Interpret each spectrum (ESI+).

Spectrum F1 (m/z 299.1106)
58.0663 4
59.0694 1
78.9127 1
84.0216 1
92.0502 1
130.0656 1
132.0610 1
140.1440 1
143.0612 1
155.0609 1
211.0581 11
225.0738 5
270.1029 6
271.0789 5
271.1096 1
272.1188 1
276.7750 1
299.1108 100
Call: Triethyl citrate, CCOC(=O)CC(O)(CC(=O)OCC)C(=O)OCC; C12H20O7, [M+Na]+. No standard was run. tR 631 s.

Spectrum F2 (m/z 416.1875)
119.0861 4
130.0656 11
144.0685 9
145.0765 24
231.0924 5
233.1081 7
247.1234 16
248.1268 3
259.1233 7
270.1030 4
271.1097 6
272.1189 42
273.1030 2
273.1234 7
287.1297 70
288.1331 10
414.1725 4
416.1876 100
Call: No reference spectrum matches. No confident formula. Fragments with one fitting formula: 145.0765 C9H9N2+, 130.0656 C9H8N+, 119.0861 C9H11+. Often a marker: 130.0656 (indole methylene); isomers are possible. tR 632 s.

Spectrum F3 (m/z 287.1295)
143.0610 2
144.0687 26 C9H8N2+•
145.0718 2
270.1031 63 C18H12N3+ (loss of NH3)
271.1099 24
272.1145 4
287.1296 100 C18H15N4+ (precursor)
Call: Best ion formula, uncertain: C18H15N4+. Confidence 0.67. tR 624 s.
Possible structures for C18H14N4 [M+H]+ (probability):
- Nc1ccc(-c2ccc(N)c3cccnc23)c2ncccc12 (in silico): 0.11
- other: 0.89

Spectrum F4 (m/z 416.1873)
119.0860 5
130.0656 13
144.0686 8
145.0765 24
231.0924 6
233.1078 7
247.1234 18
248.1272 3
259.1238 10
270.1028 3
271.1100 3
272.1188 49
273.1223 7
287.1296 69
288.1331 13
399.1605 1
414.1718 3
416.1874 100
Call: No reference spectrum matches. No confident formula. Fragments with one fitting formula: 145.0765 C9H9N2+, 130.0656 C9H8N+, 119.0860 C9H11+. Often a marker: 130.0656 (indole methylene); isomers are possible. tR 610 s.

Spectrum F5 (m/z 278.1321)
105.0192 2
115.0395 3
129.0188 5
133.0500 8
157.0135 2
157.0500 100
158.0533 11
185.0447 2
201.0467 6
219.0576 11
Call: Likely Triethyl citrate, CCOC(=O)CC(O)(CC(=O)OCC)C(=O)OCC (C12H20O7, [M+H]+). Class: Carboxylic acids and derivatives. What was isolated is the M+1 isotope of that ion. Confidence 0.86. tR 622 s.

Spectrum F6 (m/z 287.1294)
143.0611 2 C9H7N2+
144.0687 54 C9H8N2+•
145.0718 4
193.9524 4
257.1078 3
258.1120 3
270.1030 6 C18H12N3+ (loss of NH3)
287.1296 100 C18H15N4+ (precursor)
Call: Best ion formula, uncertain: C18H15N4+. Confidence 0.64. tR 603 s.

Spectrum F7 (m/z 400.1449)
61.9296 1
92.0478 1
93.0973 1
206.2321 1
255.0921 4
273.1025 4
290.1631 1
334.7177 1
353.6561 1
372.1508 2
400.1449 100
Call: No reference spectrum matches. No confident formula. Losses from the precursor: CO to 372.1508. tR 598 s.

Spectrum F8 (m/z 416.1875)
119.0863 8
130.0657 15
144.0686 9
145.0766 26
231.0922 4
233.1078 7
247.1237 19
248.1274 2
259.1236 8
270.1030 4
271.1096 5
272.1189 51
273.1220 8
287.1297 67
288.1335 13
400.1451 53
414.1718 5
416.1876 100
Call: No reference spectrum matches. No confident formula. Fragments with one fitting formula: 145.0766 C9H9N2+, 130.0657 C9H8N+, 119.0863 C9H11+. Often a marker: 130.0657 (indole methylene); isomers are possible. tR 589 s.

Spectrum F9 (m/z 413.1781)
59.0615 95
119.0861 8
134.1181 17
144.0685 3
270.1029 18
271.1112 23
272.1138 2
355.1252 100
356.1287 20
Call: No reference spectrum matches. No confident formula. Fragments with one fitting formula: 134.1181 C6H16NO2+, 119.0861 C9H11+. tR 606 s.

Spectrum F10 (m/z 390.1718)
145.0768 3
146.0607 4
149.0239 21
219.0930 4
233.1079 3
234.1160 15 C16H14N2+•
235.1193 2
246.1033 100 C16H12N3+
247.1068 13
261.1146 4
297.1143 23 C19H13N4+ (loss of C6H7N)
298.1174 3
373.1458 11 C25H17N4+ (loss of NH3)
374.1478 2
390.1719 29 C25H20N5+ (precursor)
Call: Best ion formula, uncertain: C25H20N5+. Confidence 0.66. tR 637 s.

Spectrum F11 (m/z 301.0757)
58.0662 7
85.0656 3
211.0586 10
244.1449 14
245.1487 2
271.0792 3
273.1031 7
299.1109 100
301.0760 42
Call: Best ion formula, uncertain: C18H15NaOP+. This ion alone may not settle the call. Much of the strong signal is not assigned to this ion. tR 590 s.

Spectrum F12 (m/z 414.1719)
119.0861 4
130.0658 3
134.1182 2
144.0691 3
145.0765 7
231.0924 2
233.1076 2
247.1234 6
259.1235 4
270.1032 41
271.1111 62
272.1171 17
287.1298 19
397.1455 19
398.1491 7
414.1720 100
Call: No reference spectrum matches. Tentative formulas, best first: C24H26ClN3Na+ 0.70. If right, neutral C24H26ClN3, [M+Na]+. Under C24H26ClN3Na+: main product ions: 397.1455 C24H23ClN2Na+, 287.1298 C15H21ClN2Na+, 145.0765 C9H9N2+, 130.0658 C9H8N+, 119.0861 C9H11+. Losses from the precursor: NH3 to 397.1455. tR 617 s.

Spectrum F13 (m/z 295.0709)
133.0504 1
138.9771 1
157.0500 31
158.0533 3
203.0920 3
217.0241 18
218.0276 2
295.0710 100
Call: Best ion formula, uncertain: C18H16PS+. tR 646 s.

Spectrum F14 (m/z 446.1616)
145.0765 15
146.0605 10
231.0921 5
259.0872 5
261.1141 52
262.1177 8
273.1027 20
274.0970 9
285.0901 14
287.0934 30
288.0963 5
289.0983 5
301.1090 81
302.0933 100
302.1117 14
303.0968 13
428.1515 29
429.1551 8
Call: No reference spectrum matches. No confident formula. Losses from the precursor: H2O to 428.1515. Fragments with one fitting formula: 145.0765 C9H9N2+. tR 615 s.

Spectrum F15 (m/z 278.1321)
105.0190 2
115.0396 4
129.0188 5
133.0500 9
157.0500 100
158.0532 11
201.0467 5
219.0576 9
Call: Likely Triethyl citrate, CCOC(=O)CC(O)(CC(=O)OCC)C(=O)OCC (C12H20O7, [M+H]+). Class: Carboxylic acids and derivatives. What was isolated is the M+1 isotope of that ion. Confidence 0.86. tR 644 s.

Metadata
Source: Homo sapiens
MS platform: Q Exactive
Study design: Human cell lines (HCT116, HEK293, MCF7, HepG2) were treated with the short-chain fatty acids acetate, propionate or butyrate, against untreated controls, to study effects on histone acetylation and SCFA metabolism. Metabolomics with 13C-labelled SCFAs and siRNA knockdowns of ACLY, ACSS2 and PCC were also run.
Material: cultured cells
Study: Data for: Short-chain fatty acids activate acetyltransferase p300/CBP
